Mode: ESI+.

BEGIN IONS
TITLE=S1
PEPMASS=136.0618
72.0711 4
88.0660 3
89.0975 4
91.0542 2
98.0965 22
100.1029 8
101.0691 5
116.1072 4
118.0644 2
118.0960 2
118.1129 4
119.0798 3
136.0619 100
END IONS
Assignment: Composition C5H6N5+; not identified further. Possibly formed in the source. Retention 6.4 min.

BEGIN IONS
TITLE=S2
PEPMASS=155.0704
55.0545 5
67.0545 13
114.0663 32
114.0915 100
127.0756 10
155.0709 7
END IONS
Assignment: Best ion formula, uncertain: C8H11O3+. This spectrum alone may not be enough to confirm it. Some main peaks are unassigned, so the spectrum may be mixed. Retention 6.1 min.

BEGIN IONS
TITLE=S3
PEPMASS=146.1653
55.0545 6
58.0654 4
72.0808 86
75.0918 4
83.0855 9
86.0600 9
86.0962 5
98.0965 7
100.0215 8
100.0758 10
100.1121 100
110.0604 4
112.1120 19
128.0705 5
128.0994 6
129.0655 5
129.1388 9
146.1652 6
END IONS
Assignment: [M+H]+ of C7H19N3; best candidate, uncertain: spermidine, NCCCCNCCCN. Class: Organonitrogen compounds. Retention 6.1 min.
Candidates for C7H19N3 [M+H]+, with the chance of each: spermidine, NCCCCNCCCN (0.59); none of these (0.41)
Peak assignments: 146.1652 = precursor; 129.1388 = C7H17N2+; 100.1121 = C6H14N+; 86.0962 = C5H12N+; 75.0918 = C3H11N2+; 72.0808 = C4H10N+; 58.0654 = C3H8N+; 55.0545 = C4H7+

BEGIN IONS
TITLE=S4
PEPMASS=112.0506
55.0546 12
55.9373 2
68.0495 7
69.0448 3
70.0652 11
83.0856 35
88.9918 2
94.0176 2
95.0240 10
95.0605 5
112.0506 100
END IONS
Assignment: Likely formula C4H5N3O ([M+H]+, ion C4H6N3O+). Retention 6.5 min.

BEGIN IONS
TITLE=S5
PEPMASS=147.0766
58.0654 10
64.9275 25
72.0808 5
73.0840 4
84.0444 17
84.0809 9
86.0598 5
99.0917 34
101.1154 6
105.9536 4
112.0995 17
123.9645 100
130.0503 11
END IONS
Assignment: Likely formula C5H10N2O3 ([M+H]+, ion C5H11N2O3+). Retention 6.3 min.

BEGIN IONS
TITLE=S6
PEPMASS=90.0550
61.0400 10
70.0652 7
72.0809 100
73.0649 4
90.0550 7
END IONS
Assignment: Composition C3H8NO2+; not identified further. Some main peaks are unassigned, so the spectrum may be mixed. Retention 6.1 min.

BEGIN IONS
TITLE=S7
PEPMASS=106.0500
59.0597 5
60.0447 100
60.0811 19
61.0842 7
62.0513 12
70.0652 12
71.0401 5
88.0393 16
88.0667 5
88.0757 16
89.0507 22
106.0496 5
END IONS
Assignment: Likely SERINE, NC(CO)C(=O)O (C3H7NO3, [M+H]+). Retention 6.6 min.
Candidates for C3H7NO3 [M+H]+, with the chance of each: SERINE, NC(CO)C(=O)O (0.71); none of these (0.29)
Peak assignments: 106.0496 = precursor; 88.0393 = C3H6NO2+; 60.0447 = C2H6NO+

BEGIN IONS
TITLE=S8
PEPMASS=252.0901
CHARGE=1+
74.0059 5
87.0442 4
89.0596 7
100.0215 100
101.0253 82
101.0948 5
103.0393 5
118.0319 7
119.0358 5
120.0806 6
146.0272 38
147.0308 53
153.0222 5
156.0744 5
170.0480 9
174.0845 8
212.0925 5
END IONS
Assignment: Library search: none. No confident formula. Fragments with one fitting formula: 120.0806 C8H10N+, 103.0393 C4H7O3+, 89.0596 C4H9O2+. Retention 6.6 min.

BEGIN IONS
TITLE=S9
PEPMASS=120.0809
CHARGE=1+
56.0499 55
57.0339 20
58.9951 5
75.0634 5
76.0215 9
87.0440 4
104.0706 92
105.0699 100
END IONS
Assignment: Composition C8H10N+; not identified further. Possibly formed in the source. Retention 6.6 min.

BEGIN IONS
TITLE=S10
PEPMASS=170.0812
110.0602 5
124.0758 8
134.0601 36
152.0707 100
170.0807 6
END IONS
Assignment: [M+H]+ of C8H11NO3; best candidate, uncertain: pyridoxine, Cc1ncc(CO)c(CO)c1O. Retention 6.7 min.
Candidates for C8H11NO3 [M+H]+, with the chance of each: pyridoxine, Cc1ncc(CO)c(CO)c1O (0.57); none of these (0.43)
Peak assignments: 170.0807 = precursor; 152.0707 = C8H10NO2+; 134.0601 = C8H8NO+; 124.0758 = C7H10NO+; 110.0602 = C6H8NO+

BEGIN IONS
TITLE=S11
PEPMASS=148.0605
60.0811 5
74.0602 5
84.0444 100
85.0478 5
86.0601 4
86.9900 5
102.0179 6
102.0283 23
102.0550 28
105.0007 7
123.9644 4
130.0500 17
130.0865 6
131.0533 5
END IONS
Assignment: Likely glutamic acid, NC(CCC(=O)O)C(=O)O (C5H9NO4, [M+H]+). Class: Carboxylic acids and derivatives. Retention 6.7 min.
Candidates for C5H9NO4 [M+H]+, with the chance of each: glutamic acid, NC(CCC(=O)O)C(=O)O (0.88); none of these (0.12)
Peak assignments: 130.0500 = C5H8NO3+; 102.0550 = C4H8NO2+; 102.0179 = C3H4NO3+; 86.0601 = C4H8NO+; 84.0444 = C4H6NO+; 74.0602 = C3H8NO+; 60.0811 = C3H10N+

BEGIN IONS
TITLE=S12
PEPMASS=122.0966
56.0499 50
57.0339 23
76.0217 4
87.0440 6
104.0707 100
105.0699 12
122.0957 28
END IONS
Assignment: Composition C8H12N+; not identified further. Retention 6.2 min.

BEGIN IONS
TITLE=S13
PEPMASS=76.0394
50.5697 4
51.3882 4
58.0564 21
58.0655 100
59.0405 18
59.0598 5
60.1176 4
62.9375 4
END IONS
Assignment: Best ion formula, uncertain: C2H6NO2+. Some main peaks are unassigned, so the spectrum may be mixed. Retention 6.5 min.

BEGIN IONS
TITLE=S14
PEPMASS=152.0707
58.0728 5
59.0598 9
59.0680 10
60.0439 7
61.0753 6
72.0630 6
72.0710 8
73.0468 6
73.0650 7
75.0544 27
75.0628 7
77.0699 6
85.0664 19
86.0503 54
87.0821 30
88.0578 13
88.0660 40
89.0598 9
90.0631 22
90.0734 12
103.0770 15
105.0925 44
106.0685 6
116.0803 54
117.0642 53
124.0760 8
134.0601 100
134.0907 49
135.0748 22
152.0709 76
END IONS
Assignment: Likely formula C8H9NO2 ([M+H]+, ion C8H10NO2+). Some main peaks are unassigned, so the spectrum may be mixed. Retention 6.2 min.

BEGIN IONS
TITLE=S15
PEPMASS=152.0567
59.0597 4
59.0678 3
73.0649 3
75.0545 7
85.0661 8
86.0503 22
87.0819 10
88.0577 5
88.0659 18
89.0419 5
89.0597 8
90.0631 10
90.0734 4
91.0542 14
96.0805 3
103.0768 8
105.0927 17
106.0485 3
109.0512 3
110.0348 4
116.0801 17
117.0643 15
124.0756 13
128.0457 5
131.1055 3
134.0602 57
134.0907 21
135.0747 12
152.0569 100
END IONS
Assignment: Composition C5H6N5O+; not identified further. This scan alone may not settle the call. Some main peaks are unassigned, so the spectrum may be mixed. Retention 6.4 min.

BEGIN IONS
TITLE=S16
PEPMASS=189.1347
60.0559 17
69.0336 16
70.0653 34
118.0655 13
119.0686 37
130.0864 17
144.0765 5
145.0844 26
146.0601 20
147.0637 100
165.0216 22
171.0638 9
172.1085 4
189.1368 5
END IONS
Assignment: Best ion formula, uncertain: C7H17N4O2+. Retention 6.4 min.

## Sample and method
Sample origin: Mus musculus
MS platform: Q Exactive
Study design: Metabolomics of mouse bone marrow-derived macrophages grown with fully carbon-13 labeled glucose, in a study of hexokinase.
Sample: material: bone marrow-derived macrophages; method: Q Exactive; 13C6-glucose labelling
Title: Hexokinase BMDM Metabolomics fully labeled carbon glucose
